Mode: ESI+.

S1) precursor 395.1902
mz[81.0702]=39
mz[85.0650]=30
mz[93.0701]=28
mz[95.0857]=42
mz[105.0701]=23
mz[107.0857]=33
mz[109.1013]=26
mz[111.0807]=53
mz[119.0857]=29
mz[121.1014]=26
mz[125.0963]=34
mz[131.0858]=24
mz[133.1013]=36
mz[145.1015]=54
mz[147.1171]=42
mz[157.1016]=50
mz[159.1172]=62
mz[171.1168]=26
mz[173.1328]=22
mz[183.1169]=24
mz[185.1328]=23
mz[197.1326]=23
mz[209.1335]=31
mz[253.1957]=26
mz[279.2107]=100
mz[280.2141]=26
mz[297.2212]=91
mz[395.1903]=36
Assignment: Candidate ion formulas, none certain: C22H27N4OS+ (score 0.55, explains 100%); C21H31O5S+ (score 0.09, explains 92%). If right, neutral C22H26N4OS, [M+H]+. Assuming C22H27N4OS+: assigned ions: 253.1957 C19H25+, 209.1335 C16H17+, 197.1326 C15H17+, 185.1328 C14H17+, 183.1169 C14H15+, 173.1328 C13H17+, 171.1168 C13H15+, 159.1172 C12H15+, 157.1016 C12H13+, 147.1171 C11H15+, 145.1015 C11H13+, 133.1013 C10H13+, 131.0858 C10H11+, 125.0963 C8H13O+, 121.1014 C9H13+, 119.0857 C9H11+, 111.0807 C7H11O+, 109.1013 C8H13+, 107.0857 C8H11+, 105.0701 C8H9+, 95.0857 C7H11+, 93.0701 C7H9+, 85.0650 C5H9O+, 81.0702 C6H9+. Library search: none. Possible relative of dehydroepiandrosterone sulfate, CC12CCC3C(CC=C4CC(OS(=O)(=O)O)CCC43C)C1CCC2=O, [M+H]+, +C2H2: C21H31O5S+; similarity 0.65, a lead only. Eluted at 154 s.

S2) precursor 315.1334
mz[81.0701]=3
mz[95.0857]=2
mz[99.0442]=2
mz[105.0336]=10 [C7H5O+]
mz[109.0649]=2
mz[111.0805]=2
mz[149.0600]=100 [C9H9O2+]
mz[150.0635]=5
mz[159.1171]=2
mz[227.1183]=32 [C14H15N2O+]
mz[228.1216]=5
mz[253.1336]=4
mz[255.1130]=17 [C15H15N2O2+]
mz[256.1162]=3
mz[269.1284]=15 [C16H17N2O2+]
mz[270.1333]=3
mz[279.2122]=2
mz[287.1388]=19 [C16H19N2O3+]
mz[288.1421]=4
mz[297.1230]=10 [C17H17N2O3+]
mz[297.2216]=4
mz[298.1264]=2
mz[315.1331]=4 [C17H19N2O4+ precursor]
Assignment: Ion C17H19N2O4+, likely [M+H]+ of C17H18N2O4; structure open. (p = 0.77). Eluted at 157 s.

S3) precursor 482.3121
mz[73.0288]=25 [C3H5O2+]
mz[76.0397]=44 [C2H6NO2+]
mz[81.0702]=25 [C6H9+]
mz[85.0651]=22 [C5H9O+]
mz[89.0599]=86
mz[95.0858]=29 [C7H11+]
mz[107.0857]=26 [C8H11+]
mz[109.1015]=19 [C8H13+]
mz[119.0857]=20 [C9H11+]
mz[121.1013]=22 [C9H13+]
mz[126.0221]=45
mz[133.0861]=41
mz[133.1011]=22 [C10H13+]
mz[145.1015]=26 [C11H13+]
mz[147.1172]=23 [C11H15+]
mz[157.1014]=24 [C12H13+]
mz[158.0815]=26 [C7H12NO3+]
mz[159.1169]=27 [C12H15+]
mz[199.1483]=20 [C15H19+]
mz[209.1331]=25 [C16H17+]
mz[211.1486]=23 [C16H19+]
mz[227.1442]=24 [C16H19O+]
mz[317.2267]=46 [C24H29+]
mz[335.2373]=100 [C24H31O+]
mz[336.2408]=34
mz[353.2488]=26 [C24H33O2+]
mz[410.2697]=56 [C26H36NO3+]
mz[428.2801]=50 [C26H38NO4+]
Assignment: Ion C26H44NO7+, likely [M+H]+ of C26H43NO7; structure open. Class: Steroids and steroid derivatives. (p = 0.78). Eluted at 155 s.

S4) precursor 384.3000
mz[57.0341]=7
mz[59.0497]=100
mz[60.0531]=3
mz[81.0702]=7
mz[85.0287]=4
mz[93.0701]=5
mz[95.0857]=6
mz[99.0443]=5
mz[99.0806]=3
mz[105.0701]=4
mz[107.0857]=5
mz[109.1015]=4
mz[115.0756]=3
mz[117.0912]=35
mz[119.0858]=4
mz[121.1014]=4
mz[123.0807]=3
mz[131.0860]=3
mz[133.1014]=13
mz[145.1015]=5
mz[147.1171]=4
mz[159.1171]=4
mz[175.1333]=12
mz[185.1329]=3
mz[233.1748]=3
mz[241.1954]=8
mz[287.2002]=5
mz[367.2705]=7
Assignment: By mass alone: 133.1014 C10H13+, 107.0857 C8H11+, 95.0857 C7H11+, 81.0702 C6H9+, 59.0497 C3H7O+, 57.0341 C3H5O+. No formula scored well. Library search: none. Eluted at 160 s.

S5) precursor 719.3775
mz[83.0495]=2
mz[84.0447]=17 [C4H6NO+]
mz[89.0600]=4
mz[126.0552]=76 [C6H8NO2+]
mz[127.0586]=4
mz[133.0862]=2
mz[138.0552]=16 [C7H8NO2+]
mz[144.0658]=2
mz[144.1022]=5 [C7H14NO2+]
mz[168.0658]=7 [C8H10NO3+]
mz[181.0497]=8 [C9H9O4+]
mz[186.0765]=6 [C8H12NO4+]
mz[204.0871]=100 [C8H14NO5+]
mz[205.0905]=7
Assignment: Tentative composition C34H59N2O12S+. (p = 0.50). Eluted at 161 s.

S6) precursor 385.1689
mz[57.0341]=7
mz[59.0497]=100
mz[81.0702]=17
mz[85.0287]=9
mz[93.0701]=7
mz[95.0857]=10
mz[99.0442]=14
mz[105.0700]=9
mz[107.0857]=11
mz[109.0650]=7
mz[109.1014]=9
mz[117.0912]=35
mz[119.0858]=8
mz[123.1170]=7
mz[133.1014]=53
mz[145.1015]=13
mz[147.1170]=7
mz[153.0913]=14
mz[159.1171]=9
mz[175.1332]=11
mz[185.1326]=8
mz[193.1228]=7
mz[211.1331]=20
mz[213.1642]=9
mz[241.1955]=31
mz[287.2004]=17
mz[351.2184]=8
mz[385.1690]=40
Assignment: Candidate ion formulas, none certain: C19H29O6S+ (score 0.59, explains 97%). If right, neutral C19H28O6S, [M+H]+. Assuming C19H29O6S+: fragment formulas: 287.2004 C19H27O2+, 241.1955 C18H25+, 213.1642 C16H21+, 211.1331 C12H19O3+, 193.1228 C12H17O2+, 185.1326 C14H17+, 175.1332 C9H19O3+, 159.1171 C12H15+, 153.0913 C9H13O2+, 147.1170 C11H15+, 145.1015 C11H13+, 133.1014 C10H13+, 123.1170 C9H15+, 119.0858 C9H11+, 117.0912 C6H13O2+, 109.1014 C8H13+, 109.0650 C7H9O+, 107.0857 C8H11+, 105.0700 C8H9+, 99.0442 C5H7O2+, 95.0857 C7H11+, 93.0701 C7H9+, 85.0287 C4H5O2+, 81.0702 C6H9+, 59.0497 C3H7O+, 57.0341 C3H5O+. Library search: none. Eluted at 159 s.

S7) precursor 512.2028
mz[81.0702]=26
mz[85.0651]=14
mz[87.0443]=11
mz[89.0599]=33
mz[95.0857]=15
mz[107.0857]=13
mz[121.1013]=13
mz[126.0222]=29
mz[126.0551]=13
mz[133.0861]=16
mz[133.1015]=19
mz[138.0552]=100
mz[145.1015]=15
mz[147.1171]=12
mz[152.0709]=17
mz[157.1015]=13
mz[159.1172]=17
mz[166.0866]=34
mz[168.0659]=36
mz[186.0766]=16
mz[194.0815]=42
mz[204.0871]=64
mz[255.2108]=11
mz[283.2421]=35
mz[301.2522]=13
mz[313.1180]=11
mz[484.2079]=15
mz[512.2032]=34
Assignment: Losses from the precursor: CO to 484.2079. By mass alone: 159.1172 C12H15+, 157.1015 C12H13+, 147.1171 C11H15+, 145.1015 C11H13+, 133.1015 C10H13+, 121.1013 C9H13+, 107.0857 C8H11+, 95.0857 C7H11+, 89.0599 C4H9O2+, 87.0443 C4H7O2+, 85.0651 C5H9O+, 81.0702 C6H9+. Candidate ion formulas, none certain: C26H30N3O8+ (score 0.10, explains 94%). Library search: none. Eluted at 155 s.

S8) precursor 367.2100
mz[57.0341]=8 [C3H5O+]
mz[59.0497]=100 [C3H7O+]
mz[71.0496]=9 [C4H7O+]
mz[81.0703]=5 [C6H9+]
mz[93.0702]=8 [C7H9+]
mz[95.0494]=5 [C6H7O+]
mz[95.0857]=7 [C7H11+]
mz[99.0443]=36 [C5H7O2+]
mz[107.0859]=8 [C8H11+]
mz[109.0650]=8 [C7H9O+]
mz[117.0912]=27 [C6H13O2+]
mz[119.0858]=6 [C9H11+]
mz[123.0806]=8 [C8H11O+]
mz[125.0964]=6 [C8H13O+]
mz[127.0756]=5 [C7H11O2+]
mz[133.1014]=6 [C10H13+]
mz[135.0807]=6 [C9H11O+]
mz[138.0552]=47
mz[149.0601]=14 [C9H9O2+]
mz[149.0966]=5 [C10H13O+]
mz[157.1226]=15 [C9H17O2+]
mz[165.0916]=6 [C10H13O2+]
mz[168.0659]=14
mz[175.1335]=7 [C9H19O3+]
mz[183.1022]=6 [C10H15O3+]
mz[331.1910]=6 [C20H27O4+]
mz[349.2014]=8 [C20H29O5+]
mz[367.2103]=23 [C20H31O6+ precursor]
Assignment: Tentative composition C20H31O6+. A better scan would help confirm this. (p = 0.70). Eluted at 158 s.

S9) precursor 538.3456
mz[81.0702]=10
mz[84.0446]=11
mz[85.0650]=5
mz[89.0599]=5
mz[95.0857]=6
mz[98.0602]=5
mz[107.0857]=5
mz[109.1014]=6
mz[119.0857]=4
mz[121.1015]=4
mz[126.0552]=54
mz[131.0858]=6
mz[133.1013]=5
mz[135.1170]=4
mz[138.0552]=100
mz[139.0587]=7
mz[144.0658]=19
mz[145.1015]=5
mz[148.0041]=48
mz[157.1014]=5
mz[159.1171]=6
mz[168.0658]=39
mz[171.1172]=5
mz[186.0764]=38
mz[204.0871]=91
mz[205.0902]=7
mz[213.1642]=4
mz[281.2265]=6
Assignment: By mass alone: 171.1172 C13H15+, 159.1171 C12H15+, 145.1015 C11H13+, 144.0658 C6H10NO3+, 131.0858 C10H11+, 109.1014 C8H13+, 107.0857 C8H11+, 95.0857 C7H11+, 85.0650 C5H9O+, 84.0446 C4H6NO+, 81.0702 C6H9+. No formula scored well. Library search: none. Eluted at 160 s.

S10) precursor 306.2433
mz[58.0657]=14 [C3H8N+]
mz[81.0702]=7 [C6H9+]
mz[91.0544]=50 [C7H7+]
mz[92.0578]=3
mz[93.0701]=4 [C7H9+]
mz[95.0494]=4 [C6H7O+]
mz[95.0857]=6 [C7H11+]
mz[97.0650]=12 [C6H9O+]
mz[99.0442]=6 [C5H7O2+]
mz[105.0700]=4 [C8H9+]
mz[107.0858]=7 [C8H11+]
mz[109.0650]=11 [C7H9O+]
mz[109.1014]=5 [C8H13+]
mz[119.0859]=4 [C9H11+]
mz[121.1014]=4 [C9H13+]
mz[123.0807]=5 [C8H11O+]
mz[125.0964]=4 [C8H13O+]
mz[133.1014]=7 [C10H13+]
mz[135.0806]=4 [C9H11O+]
mz[137.0963]=3 [C9H13O+]
mz[145.1015]=4 [C11H13+]
mz[149.0965]=4 [C10H13O+]
mz[151.1120]=4 [C10H15O+]
mz[159.1169]=4 [C12H15+]
mz[161.0966]=3 [C11H13O+]
mz[214.1806]=23 [C12H24NO2+]
mz[289.1793]=6
mz[306.2425]=100 [C19H32NO2+ precursor]
Assignment: Ion C19H32NO2+, likely [M]+ of C19H32NO2; structure open. A better scan would help confirm this. (p = 0.85). Eluted at 158 s.
Chance of each structure for C19H32NO2 [M]+: C[N+](C)(CCCCCCCCCC(=O)O)Cc1ccccc1 (in silico) 12%; other 88%

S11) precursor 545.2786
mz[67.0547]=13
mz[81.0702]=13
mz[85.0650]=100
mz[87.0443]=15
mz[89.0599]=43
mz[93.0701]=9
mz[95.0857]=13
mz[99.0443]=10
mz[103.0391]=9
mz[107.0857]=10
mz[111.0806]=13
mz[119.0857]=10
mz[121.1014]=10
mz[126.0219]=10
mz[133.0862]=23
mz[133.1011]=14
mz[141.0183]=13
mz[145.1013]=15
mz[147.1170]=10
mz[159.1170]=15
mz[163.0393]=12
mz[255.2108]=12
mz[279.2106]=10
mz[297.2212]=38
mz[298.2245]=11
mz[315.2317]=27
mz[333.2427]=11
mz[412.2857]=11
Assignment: By mass alone: 159.1170 C12H15+, 147.1170 C11H15+, 145.1013 C11H13+, 133.1011 C10H13+, 121.1014 C9H13+, 119.0857 C9H11+, 107.0857 C8H11+, 103.0391 C4H7O3+, 99.0443 C5H7O2+, 95.0857 C7H11+, 93.0701 C7H9+, 89.0599 C4H9O2+, 87.0443 C4H7O2+, 85.0650 C5H9O+, 81.0702 C6H9+, 67.0547 C5H7+. No formula scored well. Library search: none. Eluted at 157 s.

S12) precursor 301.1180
mz[60.0813]=6 [C3H10N+]
mz[69.0703]=5 [C5H9+]
mz[74.0968]=5
mz[81.0702]=10 [C6H9+]
mz[85.0287]=80 [C4H5O2+]
mz[86.0967]=5
mz[89.0600]=7
mz[93.0700]=5 [C7H9+]
mz[95.0857]=9 [C7H11+]
mz[99.0442]=7 [C5H7O2+]
mz[107.0857]=6 [C8H11+]
mz[121.1014]=6 [C9H13+]
mz[125.0963]=6 [C8H13O+]
mz[139.1119]=8
mz[213.1022]=5 [C13H13N2O+]
mz[227.1182]=15 [C14H15N2O+]
mz[240.0896]=8
mz[241.0975]=42 [C14H13N2O2+]
mz[241.1432]=11
mz[242.1000]=6
mz[243.1594]=5
mz[255.1131]=100 [C15H15N2O2+]
mz[256.1163]=19
mz[265.1438]=7
mz[282.2300]=5
mz[283.1078]=52 [C16H15N2O3+]
mz[284.1111]=11
mz[301.1176]=18 [C16H17N2O4+ precursor]
Assignment: Ion C16H17N2O4+, likely [M+H]+ of C16H16N2O4; structure open. A better scan would help confirm this. (p = 0.85). Eluted at 162 s.

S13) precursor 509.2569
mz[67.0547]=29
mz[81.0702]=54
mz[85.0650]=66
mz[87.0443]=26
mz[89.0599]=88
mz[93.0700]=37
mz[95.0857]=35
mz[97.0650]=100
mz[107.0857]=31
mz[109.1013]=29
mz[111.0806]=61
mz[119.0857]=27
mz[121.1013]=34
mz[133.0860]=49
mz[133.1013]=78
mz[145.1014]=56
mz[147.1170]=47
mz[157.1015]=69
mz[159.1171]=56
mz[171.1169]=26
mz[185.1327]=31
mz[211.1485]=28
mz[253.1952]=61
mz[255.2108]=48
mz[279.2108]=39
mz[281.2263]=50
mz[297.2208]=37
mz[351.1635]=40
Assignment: Tentative composition C27H39O9+. The selected precursor is its M+2 isotope peak. (p = 0.57). Eluted at 156 s.

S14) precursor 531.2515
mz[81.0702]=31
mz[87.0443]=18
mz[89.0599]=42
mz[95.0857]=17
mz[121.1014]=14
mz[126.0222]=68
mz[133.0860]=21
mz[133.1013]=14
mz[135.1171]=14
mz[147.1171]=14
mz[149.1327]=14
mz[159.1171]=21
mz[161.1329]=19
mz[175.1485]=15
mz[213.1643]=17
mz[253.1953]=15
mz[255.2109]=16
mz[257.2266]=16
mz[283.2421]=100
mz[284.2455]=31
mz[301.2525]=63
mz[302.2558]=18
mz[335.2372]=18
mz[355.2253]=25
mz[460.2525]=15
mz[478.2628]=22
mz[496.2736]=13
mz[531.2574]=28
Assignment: By mass alone: 161.1329 C12H17+, 159.1171 C12H15+, 149.1327 C11H17+, 147.1171 C11H15+, 135.1171 C10H15+, 133.1013 C10H13+, 121.1014 C9H13+, 95.0857 C7H11+, 89.0599 C4H9O2+, 87.0443 C4H7O2+, 81.0702 C6H9+. No formula scored well. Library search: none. Eluted at 155 s.

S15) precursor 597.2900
mz[73.0288]=4 [C3H5O2+]
mz[81.0702]=6 [C6H9+]
mz[87.0444]=6 [C4H7O2+]
mz[89.0599]=17 [C4H9O2+]
mz[95.0856]=5 [C7H11+]
mz[107.0858]=7 [C8H11+]
mz[119.0859]=4
mz[121.1013]=5 [C9H13+]
mz[126.0222]=45 [C2H8NO3S+]
mz[133.0862]=9 [C6H13O3+]
mz[133.1013]=4 [C10H13+]
mz[135.1169]=6 [C10H15+]
mz[147.1171]=7 [C11H15+]
mz[149.1328]=8 [C11H17+]
mz[161.1328]=8 [C12H17+]
mz[175.1484]=9 [C13H19+]
mz[177.1123]=4
mz[189.1643]=5 [C14H21+]
mz[201.1640]=16 [C15H21+]
mz[208.0642]=16 [C7H14NO4S+]
mz[215.1800]=11 [C16H23+]
mz[319.1362]=6 [C18H23O3S+]
mz[321.2575]=6
mz[339.2689]=13 [C24H35O+]
mz[340.2719]=4
mz[464.2837]=100 [C22H42NO9+]
mz[465.2872]=29
mz[482.2936]=7
Assignment: Likely Taurochenodeoxycholic acid 3-sulfate, CC(CCC(=O)NCCS(=O)(=O)O)C1CCC2C3C(O)CC4CC(OS(=O)(=O)O)CCC4(C)C3CCC12C or a close isomer (C26H45NO9S2, [M+NH4]+). Class: Steroids and steroid derivatives. (p = 0.90). Eluted at 161 s.
Chance of each structure for C26H45NO9S2 [M+NH4]+: Taurochenodeoxycholic acid 3-sulfate, CC(CCC(=O)NCCS(=O)(=O)O)C1CCC2C3C(O)CC4CC(OS(=O)(=O)O)CCC4(C)C3CCC12C 38%; Taurochenodeoxycholic acid 7-sulfate, CC(CCC(=O)NCCS(=O)(=O)O)C1CCC2C3C(OS(=O)(=O)O)CC4CC(O)CCC4(C)C3CCC12C 12%; taurodeoxycholic acid 3-sulfate, CC(CCC(=O)NCCS(=O)(=O)O)C1CCC2C3CCC4CC(OS(=O)(=O)O)CCC4(C)C3CC(O)C12C 9%; other 41%

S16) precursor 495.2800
mz[67.0546]=20 [C5H7+]
mz[81.0702]=45 [C6H9+]
mz[85.0650]=100 [C5H9O+]
mz[89.0599]=22
mz[93.0700]=21 [C7H9+]
mz[95.0857]=44 [C7H11+]
mz[99.0806]=21 [C6H11O+]
mz[107.0857]=27 [C8H11+]
mz[109.1014]=25 [C8H13+]
mz[111.0806]=20 [C7H11O+]
mz[119.0857]=20 [C9H11+]
mz[121.1014]=28 [C9H13+]
mz[125.0963]=39 [C8H13O+]
mz[126.0221]=86
mz[133.1014]=48 [C10H13+]
mz[135.1171]=20 [C10H15+]
mz[145.1014]=31 [C11H13+]
mz[147.1171]=26 [C11H15+]
mz[157.1015]=36 [C12H13+]
mz[159.1172]=33 [C12H15+]
mz[173.1329]=19 [C13H17+]
mz[209.1329]=33 [C16H17+]
mz[227.1262]=17
mz[253.1954]=24 [C19H25+]
mz[281.2262]=17 [C21H29+]
mz[335.2374]=25 [C24H31O+]
mz[353.2487]=18 [C24H33O2+]
mz[495.2785]=20 [C27H43O6S+ precursor]
Assignment: Tentative composition C27H43O6S+. (p = 0.69). Eluted at 163 s.

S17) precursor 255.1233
mz[71.0496]=3
mz[81.0702]=2
mz[95.0857]=2
mz[105.0337]=17 [C7H5O+]
mz[121.0286]=3
mz[123.0806]=2
mz[141.0912]=4 [C8H13O2+]
mz[145.1014]=2
mz[147.1170]=3
mz[149.0600]=100 [C9H9O2+]
mz[150.0634]=11
mz[159.1171]=2
mz[169.0862]=15 [C9H13O3+]
mz[179.0705]=3
mz[209.1538]=2
mz[224.0380]=3
Assignment: Tentatively 2-[2-(2-hydroxyethoxy)ethoxy]ethyl benzoate, O=C(OCCOCCOCCO)c1ccccc1 (C13H18O5, [M+H]+). Class: Benzene and substituted derivatives. (p = 0.62). Eluted at 153 s.
Chance of each structure for C13H18O5 [M+H]+: 2-[2-(2-hydroxyethoxy)ethoxy]ethyl benzoate, O=C(OCCOCCOCCO)c1ccccc1 62%; other 38%

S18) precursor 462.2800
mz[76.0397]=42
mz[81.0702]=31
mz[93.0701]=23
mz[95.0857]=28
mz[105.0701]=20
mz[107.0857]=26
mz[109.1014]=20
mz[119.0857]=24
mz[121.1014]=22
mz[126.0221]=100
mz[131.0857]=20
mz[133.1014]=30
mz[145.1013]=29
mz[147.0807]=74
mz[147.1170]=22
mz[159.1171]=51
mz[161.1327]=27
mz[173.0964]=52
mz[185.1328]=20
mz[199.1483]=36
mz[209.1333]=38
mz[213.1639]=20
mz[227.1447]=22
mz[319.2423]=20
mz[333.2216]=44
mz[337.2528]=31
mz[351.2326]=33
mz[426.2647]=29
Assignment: By mass alone: 161.1327 C12H17+, 159.1171 C12H15+, 147.1170 C11H15+, 145.1013 C11H13+, 133.1014 C10H13+, 131.0857 C10H11+, 121.1014 C9H13+, 119.0857 C9H11+, 109.1014 C8H13+, 107.0857 C8H11+, 105.0701 C8H9+, 95.0857 C7H11+, 93.0701 C7H9+, 81.0702 C6H9+, 76.0397 C2H6NO2+. Candidate ion formulas, none certain: C25H40N3O3S+ (score 0.08, explains 96%). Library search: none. Eluted at 156 s.

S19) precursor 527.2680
mz[81.0702]=39 [C6H9+]
mz[85.0650]=26 [C5H9O+]
mz[93.0701]=16 [C7H9+]
mz[95.0857]=16 [C7H11+]
mz[105.0701]=14 [C8H9+]
mz[107.0857]=14 [C8H11+]
mz[109.1014]=15 [C8H13+]
mz[111.0806]=36 [C7H11O+]
mz[113.0599]=22 [C6H9O2+]
mz[121.1013]=18 [C9H13+]
mz[131.0857]=13 [C10H11+]
mz[133.1013]=37 [C10H13+]
mz[135.1170]=18 [C10H15+]
mz[141.0184]=19 [C6H5O4+]
mz[145.1014]=42 [C11H13+]
mz[147.1170]=27 [C11H15+]
mz[157.1014]=21 [C12H13+]
mz[159.1171]=37 [C12H15+]
mz[161.1328]=14 [C12H17+]
mz[185.1327]=13 [C14H17+]
mz[199.1483]=14 [C15H19+]
mz[253.1952]=22 [C19H25+]
mz[255.2109]=100 [C19H27+]
mz[256.2144]=19
mz[281.2262]=40 [C21H29+]
mz[299.2366]=47
mz[317.2485]=12
mz[351.1629]=16 [C13H28NaO9+]
Assignment: Tentative composition C21H44NaO13+. Another ion of the same compound would help confirm this. (p = 0.63). Eluted at 162 s.

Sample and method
Sample origin: Homo sapiens
Mass spectrometer: Q Exactive
This injection: time: day 4; material: feces; method: C18 reverse phase, positive ESI, Q Exactive; extract: ethanol-water (9:1)
